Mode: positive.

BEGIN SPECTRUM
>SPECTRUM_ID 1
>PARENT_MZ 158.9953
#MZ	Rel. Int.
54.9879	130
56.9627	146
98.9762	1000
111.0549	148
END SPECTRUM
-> Reads as inorganic or metal-containing ion. Estimated probability 0.80. It comes off at 5.6 min.

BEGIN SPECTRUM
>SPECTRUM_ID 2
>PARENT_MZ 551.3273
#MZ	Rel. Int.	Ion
327.0717	233
379.4087	50
383.1406	316	C22H24O4P+ (loss of C12H24)
430.3828	74
439.2014	846	C26H32O4P+ (loss of C8H16)
495.2577	688
551.3277	1000	C34H48O4P+ (precursor)
END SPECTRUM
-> Ion formula probably C34H48O4P+. This ion alone may not settle the call. Estimated probability 0.84. It comes off at 5.6 min.

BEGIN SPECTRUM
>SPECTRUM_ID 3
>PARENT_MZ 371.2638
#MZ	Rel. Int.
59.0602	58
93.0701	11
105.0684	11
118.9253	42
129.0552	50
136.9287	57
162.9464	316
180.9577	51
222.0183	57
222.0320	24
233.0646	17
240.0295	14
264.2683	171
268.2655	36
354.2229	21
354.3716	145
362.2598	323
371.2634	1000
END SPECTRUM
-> By mass alone: 129.0552 C6H9O3+, 59.0602 C2H7N2+. It comes off at 5.9 min.

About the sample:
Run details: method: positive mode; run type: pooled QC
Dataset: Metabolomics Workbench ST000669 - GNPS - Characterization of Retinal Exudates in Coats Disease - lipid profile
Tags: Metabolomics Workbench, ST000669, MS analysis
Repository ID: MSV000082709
